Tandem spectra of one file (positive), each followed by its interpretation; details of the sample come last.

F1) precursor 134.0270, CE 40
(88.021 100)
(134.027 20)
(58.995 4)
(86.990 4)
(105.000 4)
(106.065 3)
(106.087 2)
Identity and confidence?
[M+H]+ of C4H7NO2S, probably Thiazolidine-4-carboxylic acid, O=C(O)C1CSCN1. Class: Carboxylic acids and derivatives. Confidence 0.85. Eluted at 3.0 min.
Annotated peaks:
  134.027 C4H8NO2S+ precursor
  88.021 C3H6NS+ loss of CH2O2
  58.995 C2H3S+ loss of C2H5NO2
Candidates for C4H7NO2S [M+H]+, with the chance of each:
  Thiazolidine-4-carboxylic acid, O=C(O)C1CSCN1 (0.85)
  not listed (0.15)

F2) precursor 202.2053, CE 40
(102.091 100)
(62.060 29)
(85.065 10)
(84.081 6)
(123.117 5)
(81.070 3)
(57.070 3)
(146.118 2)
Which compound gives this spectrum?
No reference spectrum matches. No formula scored well. The spectrum may be mixed. Eluted at 3.0 min.

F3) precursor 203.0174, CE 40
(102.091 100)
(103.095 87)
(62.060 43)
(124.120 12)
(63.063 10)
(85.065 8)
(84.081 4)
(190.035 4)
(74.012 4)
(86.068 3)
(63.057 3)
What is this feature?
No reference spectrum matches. No formula scored well. The spectrum may be mixed. Eluted at 3.0 min.

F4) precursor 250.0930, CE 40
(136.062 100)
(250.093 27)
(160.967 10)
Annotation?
Ion C10H12N5O3+, likely [M+H]+ of C10H11N5O3; structure open. This scan alone may not settle the call. Confidence 0.79. Eluted at 3.0 min.
Annotated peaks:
  250.093 C10H12N5O3+ precursor
  136.062 C5H6N5+ loss of C5H6O3
Candidates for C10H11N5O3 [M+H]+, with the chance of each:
  Nc1ncnc2c1ncn2C1OC(CO)C=C1O (0.09)
  Nc1ncnc2c1ncn2C1C=C(O)C(CO)O1 (in silico) (0.05)
  Nc1ncnc2c1ncn2C1OC(CO)C2OC21 (0.03)
  not listed (0.83)

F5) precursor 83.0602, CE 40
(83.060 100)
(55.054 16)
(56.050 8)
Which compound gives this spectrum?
Ion C4H7N2+, likely [M+H]+ of C4H6N2; structure open. Eluted at 3.0 min.

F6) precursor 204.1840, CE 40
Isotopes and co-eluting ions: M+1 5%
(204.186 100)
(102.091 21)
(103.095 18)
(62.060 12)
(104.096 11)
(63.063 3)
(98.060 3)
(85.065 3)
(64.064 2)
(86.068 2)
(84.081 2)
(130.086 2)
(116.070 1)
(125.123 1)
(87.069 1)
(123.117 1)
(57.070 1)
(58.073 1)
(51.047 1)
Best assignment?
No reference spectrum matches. No formula scored well. Eluted at 3.0 min.

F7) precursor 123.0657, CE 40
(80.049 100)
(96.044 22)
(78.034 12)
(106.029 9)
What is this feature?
Best ion formula, uncertain: C5H7N4+. The spectrum may be mixed. Eluted at 3.0 min.

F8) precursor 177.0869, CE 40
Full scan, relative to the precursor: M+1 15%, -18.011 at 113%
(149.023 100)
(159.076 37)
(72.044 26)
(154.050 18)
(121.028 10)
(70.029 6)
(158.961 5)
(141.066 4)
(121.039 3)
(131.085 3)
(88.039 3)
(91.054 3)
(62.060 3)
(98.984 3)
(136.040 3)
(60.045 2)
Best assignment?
The ion is C6H13N2O4+. Much of the strong signal is not assigned to this ion. Eluted at 3.0 min.

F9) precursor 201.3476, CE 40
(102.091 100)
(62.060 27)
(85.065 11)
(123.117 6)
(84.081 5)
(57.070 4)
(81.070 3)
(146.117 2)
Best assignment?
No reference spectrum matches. No formula scored well. The spectrum may be mixed. Eluted at 3.0 min.

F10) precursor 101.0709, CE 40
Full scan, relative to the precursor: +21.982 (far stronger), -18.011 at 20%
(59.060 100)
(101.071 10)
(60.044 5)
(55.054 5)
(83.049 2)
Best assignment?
Ion C4H9N2O+, likely [M+H]+ of C4H8N2O; structure open. Confidence 0.89. Eluted at 3.0 min.
Annotated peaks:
  101.071 C4H9N2O+ precursor
  60.044 C2H6NO+ loss of C2H3N
  59.060 C2H7N2+ loss of C2H2O

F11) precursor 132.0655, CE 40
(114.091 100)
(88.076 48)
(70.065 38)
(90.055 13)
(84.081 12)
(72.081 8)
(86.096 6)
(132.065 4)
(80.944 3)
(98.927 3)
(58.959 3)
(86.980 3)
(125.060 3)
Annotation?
Ion C5H10NO3+, likely [M+H]+ of C5H9NO3; structure open. The spectrum may be mixed. Eluted at 3.1 min.

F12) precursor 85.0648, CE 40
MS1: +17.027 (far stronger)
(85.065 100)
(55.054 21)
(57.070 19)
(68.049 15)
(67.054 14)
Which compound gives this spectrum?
Ion C5H9O+, likely [M+H]+ of C5H8O; structure open. Confidence 0.75. Eluted at 3.0 min.
Annotated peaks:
  85.065 C5H9O+ precursor
  67.054 C5H7+ loss of H2O
  57.070 C4H9+ loss of CO
  55.054 C4H7+ loss of CH2O
Candidates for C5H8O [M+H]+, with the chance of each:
  3-Methyl-2-butenal, CC(C)=CC=O (0.07)
  pent-3-en-2-one, CC=CC(C)=O (0.05)
  4-pentenal, C=CCCC=O (0.03)
  not listed (0.85)

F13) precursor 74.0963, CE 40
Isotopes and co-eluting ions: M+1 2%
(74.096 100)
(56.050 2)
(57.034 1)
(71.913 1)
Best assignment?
The ion is C4H12N+. May be an in-source fragment. Eluted at 3.1 min.

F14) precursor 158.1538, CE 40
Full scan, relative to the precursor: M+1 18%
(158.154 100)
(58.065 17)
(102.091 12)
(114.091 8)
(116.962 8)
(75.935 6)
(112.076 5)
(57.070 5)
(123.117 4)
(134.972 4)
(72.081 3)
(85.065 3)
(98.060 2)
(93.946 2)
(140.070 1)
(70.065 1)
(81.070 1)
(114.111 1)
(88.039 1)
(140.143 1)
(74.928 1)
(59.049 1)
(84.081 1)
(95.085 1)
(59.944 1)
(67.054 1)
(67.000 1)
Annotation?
Ion C9H20NO+, likely [M+H]+ of C9H19NO; structure open. Confidence 0.87. Eluted at 3.0 min.
Annotated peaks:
  158.154 C9H20NO+ precursor
  140.143 C9H18N+ loss of H2O
  123.117 C9H15+ loss of H2O + NH3
  114.091 C6H12NO+ loss of C3H8
  102.091 C5H12NO+ loss of C4H8
  95.085 C7H11+ loss of C2H9NO
  85.065 C5H9O+ loss of C4H11N
  84.081 C5H10N+ loss of C4H10O
  81.070 C6H9+ loss of C3H11NO
  72.081 C4H10N+ loss of C5H10O
  70.065 C4H8N+ loss of C5H12O
  67.054 C5H7+ loss of C4H13NO
  59.049 C3H7O+ loss of C6H13N
  58.065 C3H8N+ loss of C6H12O
  57.070 C4H9+ loss of C5H11NO

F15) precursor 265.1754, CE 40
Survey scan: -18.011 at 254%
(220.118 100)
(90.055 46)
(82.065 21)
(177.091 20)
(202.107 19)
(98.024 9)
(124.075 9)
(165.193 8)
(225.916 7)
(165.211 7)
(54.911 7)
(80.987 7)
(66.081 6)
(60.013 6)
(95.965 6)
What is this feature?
Ion C11H25N2O5+, likely [M+NH4]+ of C11H21NO5; structure open. Confidence 0.71. Eluted at 3.0 min.
Annotated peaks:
  220.118 C9H18NO5+ loss of C2H7N
  202.107 C9H16NO4+ loss of C2H9NO
  124.075 C7H10NO+ loss of C4H15NO4
  98.024 C4H4NO2+ loss of C7H21NO3
  90.055 C3H8NO2+ loss of C8H17NO3
  82.065 C5H8N+ loss of C6H17NO5

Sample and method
Mass spectrometer: Thermo Q Exactive HF-X Orbitrap
Study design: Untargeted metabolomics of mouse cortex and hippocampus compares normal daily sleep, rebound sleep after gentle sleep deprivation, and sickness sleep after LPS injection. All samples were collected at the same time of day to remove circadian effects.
Method: data-dependent MS/MS, positive mode
Run type: pooled QC
Run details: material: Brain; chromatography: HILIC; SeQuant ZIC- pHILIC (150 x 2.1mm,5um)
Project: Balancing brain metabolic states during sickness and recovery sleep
